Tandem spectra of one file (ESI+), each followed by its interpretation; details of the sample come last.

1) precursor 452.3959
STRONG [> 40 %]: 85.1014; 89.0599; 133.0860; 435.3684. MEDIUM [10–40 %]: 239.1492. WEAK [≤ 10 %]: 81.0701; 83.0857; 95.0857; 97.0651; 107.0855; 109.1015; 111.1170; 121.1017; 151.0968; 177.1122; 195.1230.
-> [M+NH4]+ of C24H50O6; a weak lead is CCCCCCCCCCCCCCOCCOCCOCCOCCOCCO or something close to it. Retention 6.8 min.
Peaks: 81.0701: C6H9+; 85.1014: C6H13+; 95.0857: C7H11+; 97.0651: C6H9O+; 151.0968: C6H15O4+; 239.1492: C10H23O6+; 435.3684: C24H51O6+ (loss of NH3)
Candidates for C24H50O6 [M+NH4]+, with the chance of each: 53% CCCCCCCCCCCCCCOCCOCCOCCOCCOCCO; 47% something else

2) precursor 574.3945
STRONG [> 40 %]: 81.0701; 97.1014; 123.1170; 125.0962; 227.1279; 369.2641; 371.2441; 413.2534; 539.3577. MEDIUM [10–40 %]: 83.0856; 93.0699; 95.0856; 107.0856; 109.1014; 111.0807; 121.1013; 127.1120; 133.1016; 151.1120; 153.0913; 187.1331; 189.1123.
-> Best ion formula, uncertain: C30H56NO9+. Retention 6.8 min.
Peaks: 81.0701: C6H9+; 83.0856: C6H11+; 93.0699: C7H9+; 95.0856: C7H11+; 97.1014: C7H13+; 107.0856: C8H11+; 109.1014: C8H13+; 111.0807: C7H11O+; 123.1170: C9H15+; 127.1120: C8H15O+; 151.1120: C10H15O+; 153.0913: C9H13O2+; 187.1331: C10H19O3+; 189.1123: C9H17O4+; 227.1279: C12H19O4+; 369.2641: C21H37O5+; 371.2441: C20H35O6+; 413.2534: C22H37O7+; 539.3577: C30H51O8+ (loss of H2O + NH3)

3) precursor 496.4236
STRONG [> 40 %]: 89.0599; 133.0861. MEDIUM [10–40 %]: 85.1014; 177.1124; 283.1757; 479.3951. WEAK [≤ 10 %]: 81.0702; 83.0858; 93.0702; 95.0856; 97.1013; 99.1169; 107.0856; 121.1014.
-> Likely formula C26H54O7 ([M+NH4]+, ion C26H58NO7+). A better scan would help confirm this. Retention 6.8 min.
Peaks: 81.0702: C6H9+; 83.0858: C6H11+; 85.1014: C6H13+; 93.0702: C7H9+; 95.0856: C7H11+; 107.0856: C8H11+; 283.1757: C12H27O7+; 479.3951: C26H55O7+ (loss of NH3)
Candidates for C26H54O7 [M+NH4]+, with the chance of each: 33% 3,6,9,12,15,18-Hexaoxadotriacontan-1-ol, CCCCCCCCCCCCCCOCCOCCOCCOCCOCCOCCO; 67% something else

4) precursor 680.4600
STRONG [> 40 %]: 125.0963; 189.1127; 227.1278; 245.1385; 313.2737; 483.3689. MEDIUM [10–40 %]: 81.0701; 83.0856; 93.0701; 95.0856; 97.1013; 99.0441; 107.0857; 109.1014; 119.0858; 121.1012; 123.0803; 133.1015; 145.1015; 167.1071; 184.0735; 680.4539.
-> By mass alone: 119.0858 C9H11+, 109.1014 C8H13+, 107.0857 C8H11+, 97.1013 C7H13+, 95.0856 C7H11+, 93.0701 C7H9+, 83.0856 C6H11+, 81.0701 C6H9+. Formula candidates: C34H66NO12+, score 0.39. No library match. Retention 6.8 min.

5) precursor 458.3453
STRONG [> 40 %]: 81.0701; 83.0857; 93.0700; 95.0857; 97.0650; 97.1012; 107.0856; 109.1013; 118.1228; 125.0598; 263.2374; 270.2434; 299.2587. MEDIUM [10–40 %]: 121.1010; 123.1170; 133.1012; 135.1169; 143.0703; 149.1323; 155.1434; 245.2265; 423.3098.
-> By mass alone: 155.1434 C10H19O+, 149.1323 C11H17+, 135.1169 C10H15+, 125.0598 C7H9O2+, 123.1170 C9H15+, 118.1228 C6H16NO+, 109.1013 C8H13+, 107.0856 C8H11+, 97.1012 C7H13+, 97.0650 C6H9O+, 95.0857 C7H11+, 93.0700 C7H9+, 83.0857 C6H11+, 81.0701 C6H9+. Formula: undetermined. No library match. Retention 6.8 min.

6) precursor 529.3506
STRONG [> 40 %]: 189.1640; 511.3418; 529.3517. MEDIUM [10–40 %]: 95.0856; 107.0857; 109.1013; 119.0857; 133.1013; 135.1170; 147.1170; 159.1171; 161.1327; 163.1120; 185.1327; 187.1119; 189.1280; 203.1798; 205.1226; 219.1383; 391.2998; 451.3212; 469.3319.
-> Best ion formula, uncertain: C30H50NaO6+. A better scan would help confirm this. Retention 6.9 min.
Peaks: 95.0856: C7H11+; 107.0857: C8H11+; 109.1013: C8H13+; 119.0857: C9H11+; 135.1170: C10H15+; 159.1171: C12H15+; 161.1327: C12H17+; 163.1120: C11H15O+; 185.1327: C14H17+; 187.1119: C13H15O+; 189.1280: C13H17O+; 189.1640: C14H21+; 203.1798: C15H23+; 205.1226: C13H17O2+; 219.1383: C14H19O2+; 391.2998: C28H39O+; 511.3418: C30H48NaO5+ (loss of H2O); 529.3517: C30H50NaO6+ (precursor)

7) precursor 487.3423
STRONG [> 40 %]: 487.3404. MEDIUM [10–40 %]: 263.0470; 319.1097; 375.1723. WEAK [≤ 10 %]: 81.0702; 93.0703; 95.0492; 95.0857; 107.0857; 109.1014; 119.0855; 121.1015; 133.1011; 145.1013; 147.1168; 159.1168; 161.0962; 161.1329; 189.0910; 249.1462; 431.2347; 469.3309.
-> Best ion formula, uncertain: C30H47O5+. Another ion of the same compound would help confirm this. Retention 6.9 min.

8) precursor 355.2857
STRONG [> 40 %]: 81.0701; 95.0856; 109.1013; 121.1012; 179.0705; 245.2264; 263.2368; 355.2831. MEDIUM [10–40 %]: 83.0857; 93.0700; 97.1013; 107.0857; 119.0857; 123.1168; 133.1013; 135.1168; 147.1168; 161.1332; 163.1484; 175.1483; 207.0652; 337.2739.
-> Likely formula C21H38O4 ([M+H]+, ion C21H39O4+). Retention 6.9 min.
Peaks: 81.0701: C6H9+; 83.0857: C6H11+; 93.0700: C7H9+; 95.0856: C7H11+; 97.1013: C7H13+; 107.0857: C8H11+; 109.1013: C8H13+; 119.0857: C9H11+; 123.1168: C9H15+; 135.1168: C10H15+; 161.1332: C12H17+; 163.1484: C12H19+; 175.1483: C13H19+; 245.2264: C18H29+; 263.2368: C18H31O+ (loss of C3H8O3); 337.2739: C21H37O3+ (loss of H2O); 355.2831: C21H39O4+ (precursor)

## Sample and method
MS platform: Q Exactive
Study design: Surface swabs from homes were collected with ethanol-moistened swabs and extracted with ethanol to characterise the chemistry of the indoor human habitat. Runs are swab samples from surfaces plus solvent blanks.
Run type: blank
Study: Homechem LCMS data
